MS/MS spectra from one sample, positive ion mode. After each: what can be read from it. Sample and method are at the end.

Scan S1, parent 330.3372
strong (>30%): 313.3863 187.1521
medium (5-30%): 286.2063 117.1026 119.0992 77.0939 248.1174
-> Tentative composition C20H44NO2+. Much of the strong signal is not assigned to this ion. Observed at 1616 s.

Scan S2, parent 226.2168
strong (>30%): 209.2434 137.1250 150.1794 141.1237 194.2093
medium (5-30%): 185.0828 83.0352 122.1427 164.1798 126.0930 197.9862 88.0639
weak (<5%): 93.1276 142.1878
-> Tentative composition C14H28NO+. A better scan would help confirm this. Much of the strong signal is not assigned to this ion. Observed at 1585 s.

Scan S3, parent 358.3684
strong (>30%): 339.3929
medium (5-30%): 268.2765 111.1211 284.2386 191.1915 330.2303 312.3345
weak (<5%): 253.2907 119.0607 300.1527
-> Tentative composition C22H48NO2+. Observed at 1618 s.

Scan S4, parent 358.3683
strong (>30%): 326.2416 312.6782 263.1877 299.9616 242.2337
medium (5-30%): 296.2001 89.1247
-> Tentative composition C22H48NO2+. Observed at 1600 s.

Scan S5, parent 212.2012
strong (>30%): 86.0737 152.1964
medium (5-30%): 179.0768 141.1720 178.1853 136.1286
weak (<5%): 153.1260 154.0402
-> Ion formula C13H26NO+; adduct and structure open. A better scan would help confirm this. Observed at 1614 s.

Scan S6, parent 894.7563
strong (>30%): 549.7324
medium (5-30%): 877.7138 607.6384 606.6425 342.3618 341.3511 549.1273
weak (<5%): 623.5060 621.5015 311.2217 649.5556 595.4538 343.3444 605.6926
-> Tentative composition C57H100NO6+. Observed at 1621 s.

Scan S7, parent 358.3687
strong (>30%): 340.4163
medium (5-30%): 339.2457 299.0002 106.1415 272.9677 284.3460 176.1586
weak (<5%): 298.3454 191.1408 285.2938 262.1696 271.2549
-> Tentative composition C22H48NO2+. Observed at 1592 s.

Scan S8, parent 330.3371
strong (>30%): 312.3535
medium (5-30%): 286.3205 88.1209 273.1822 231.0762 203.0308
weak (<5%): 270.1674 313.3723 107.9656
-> Tentative composition C20H44NO2+. Much of the strong signal is not assigned to this ion. Observed at 1607 s.

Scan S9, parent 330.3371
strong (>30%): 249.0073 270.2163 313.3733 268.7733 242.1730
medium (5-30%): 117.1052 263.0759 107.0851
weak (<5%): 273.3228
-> Tentative composition C20H44NO2+. Much of the strong signal is not assigned to this ion. Observed at 1598 s.

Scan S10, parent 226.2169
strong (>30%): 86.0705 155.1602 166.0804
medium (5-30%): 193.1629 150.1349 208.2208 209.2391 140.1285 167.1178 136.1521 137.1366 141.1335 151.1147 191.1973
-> Tentative composition C14H28NO+. A better scan would help confirm this. Much of the strong signal is not assigned to this ion. Observed at 1604 s.

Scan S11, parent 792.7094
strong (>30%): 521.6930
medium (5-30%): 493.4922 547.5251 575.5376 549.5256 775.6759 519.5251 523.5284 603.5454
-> Tentative composition C49H94NO6+. Observed at 1606 s.

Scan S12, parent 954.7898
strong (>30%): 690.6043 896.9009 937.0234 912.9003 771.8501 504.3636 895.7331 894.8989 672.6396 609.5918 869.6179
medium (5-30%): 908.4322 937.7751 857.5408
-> Tentative composition C56H109NO8P+. Another ion of the same compound would help confirm this. Observed at 1590 s.

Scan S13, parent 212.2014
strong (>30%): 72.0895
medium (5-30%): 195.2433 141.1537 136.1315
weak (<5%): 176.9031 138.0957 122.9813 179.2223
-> Tentative composition C13H26NO+. Much of the strong signal is not assigned to this ion. Observed at 1592 s.

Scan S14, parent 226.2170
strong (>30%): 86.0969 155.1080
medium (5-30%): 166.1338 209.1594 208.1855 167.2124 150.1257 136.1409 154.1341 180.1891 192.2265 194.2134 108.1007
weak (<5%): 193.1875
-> Tentative composition C14H28NO+. Much of the strong signal is not assigned to this ion. Observed at 1624 s.

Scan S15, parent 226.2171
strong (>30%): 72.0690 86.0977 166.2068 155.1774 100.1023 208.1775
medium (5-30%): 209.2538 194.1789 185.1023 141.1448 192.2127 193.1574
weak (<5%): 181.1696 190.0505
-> Ion formula C14H28NO+; adduct and structure open. A better scan would help confirm this. Much of the strong signal is not assigned to this ion. Observed at 1595 s.

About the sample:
Sample origin: Homo sapiens
Acquired on: LTQ Orbitrap Velos
Treatment: viral protein E plasmid
Material: cells
Time: 48 h
Strain: HEK293T
Dataset: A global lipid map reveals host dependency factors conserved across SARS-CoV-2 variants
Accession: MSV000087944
